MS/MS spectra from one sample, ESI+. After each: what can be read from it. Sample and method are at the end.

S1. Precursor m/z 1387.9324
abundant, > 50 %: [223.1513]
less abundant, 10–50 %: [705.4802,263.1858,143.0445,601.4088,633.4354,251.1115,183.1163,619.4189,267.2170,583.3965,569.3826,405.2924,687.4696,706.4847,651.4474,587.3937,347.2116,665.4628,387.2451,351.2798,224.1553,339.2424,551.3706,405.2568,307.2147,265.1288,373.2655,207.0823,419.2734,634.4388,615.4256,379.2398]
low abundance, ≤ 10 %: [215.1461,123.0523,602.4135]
Best ion formula, uncertain: C78H131O20+. Much of the strong signal is not assigned to this ion. RT 345 s.

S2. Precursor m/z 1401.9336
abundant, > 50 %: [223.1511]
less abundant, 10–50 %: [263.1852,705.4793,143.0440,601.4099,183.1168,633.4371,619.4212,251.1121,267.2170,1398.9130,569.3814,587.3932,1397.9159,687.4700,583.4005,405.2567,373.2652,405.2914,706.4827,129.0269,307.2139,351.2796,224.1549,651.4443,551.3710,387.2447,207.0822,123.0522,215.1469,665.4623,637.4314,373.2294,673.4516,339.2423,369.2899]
Likely formula C75H132O23 ([M+H]+, ion C75H133O23+). Much of the strong signal is not assigned to this ion. RT 371 s.

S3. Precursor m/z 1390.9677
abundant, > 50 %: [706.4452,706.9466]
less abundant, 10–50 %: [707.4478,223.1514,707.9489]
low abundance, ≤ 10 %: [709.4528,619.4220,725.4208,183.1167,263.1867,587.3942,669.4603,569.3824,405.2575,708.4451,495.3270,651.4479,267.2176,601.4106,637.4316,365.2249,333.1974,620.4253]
Composition C74H136NO22+; not identified further. Another ion of the same compound would help confirm this. Much of the strong signal is not assigned to this ion. RT 387 s.

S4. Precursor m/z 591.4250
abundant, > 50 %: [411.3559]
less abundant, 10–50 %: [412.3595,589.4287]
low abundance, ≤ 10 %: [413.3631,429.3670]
Ranked ion formulas (unconfirmed): C30H59N2O9+ 0.12. Mass differences fit C6H12O6 to 411.3559. RT 398 s.

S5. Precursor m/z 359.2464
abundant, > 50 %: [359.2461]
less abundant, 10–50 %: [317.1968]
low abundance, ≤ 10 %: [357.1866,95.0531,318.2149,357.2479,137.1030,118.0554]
Ranked ion formulas (unconfirmed): C20H31N4O2+ 0.13. Mass differences fit C3H6 to 317.1968. RT 417 s.

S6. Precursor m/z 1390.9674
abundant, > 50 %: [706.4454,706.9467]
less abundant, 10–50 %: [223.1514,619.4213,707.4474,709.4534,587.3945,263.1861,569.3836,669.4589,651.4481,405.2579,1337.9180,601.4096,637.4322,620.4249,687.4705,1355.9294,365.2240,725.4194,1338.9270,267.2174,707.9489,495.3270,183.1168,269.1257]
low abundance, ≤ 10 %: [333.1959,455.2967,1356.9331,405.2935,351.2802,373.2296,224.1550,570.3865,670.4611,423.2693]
Best ion formula, uncertain: C74H136NO22+. Another ion of the same compound would help confirm this. Much of the strong signal is not assigned to this ion. RT 424 s.

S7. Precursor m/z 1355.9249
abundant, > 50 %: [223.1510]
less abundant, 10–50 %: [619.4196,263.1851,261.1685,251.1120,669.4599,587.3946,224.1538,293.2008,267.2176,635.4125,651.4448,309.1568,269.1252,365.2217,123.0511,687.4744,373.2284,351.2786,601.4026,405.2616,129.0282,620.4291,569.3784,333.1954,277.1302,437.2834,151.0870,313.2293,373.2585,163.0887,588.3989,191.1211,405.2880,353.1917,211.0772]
Composition C74H131O21+; not identified further. Much of the strong signal is not assigned to this ion. RT 454 s.

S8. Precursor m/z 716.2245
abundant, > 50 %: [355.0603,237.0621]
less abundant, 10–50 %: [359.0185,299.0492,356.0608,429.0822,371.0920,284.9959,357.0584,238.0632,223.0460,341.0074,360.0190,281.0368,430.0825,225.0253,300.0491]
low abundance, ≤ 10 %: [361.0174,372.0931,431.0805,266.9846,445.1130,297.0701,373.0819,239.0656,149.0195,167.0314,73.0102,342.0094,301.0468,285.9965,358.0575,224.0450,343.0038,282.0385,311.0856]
Ranked ion formulas (unconfirmed): C34H38NO16+ 0.26. RT 548 s.

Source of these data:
Organism: Rivulariaceae (cyanobacteria)
Mass spectrometer: maXis
Study design: Extracts and solid-phase extraction (SPE) fractions of cyanobacteria (Rivulariaceae) were analysed by LC-MS/MS for molecular networking. The runs include crude extracts, SPE fractions, methanol blanks and QC samples; no treatment comparison is designed.
Method: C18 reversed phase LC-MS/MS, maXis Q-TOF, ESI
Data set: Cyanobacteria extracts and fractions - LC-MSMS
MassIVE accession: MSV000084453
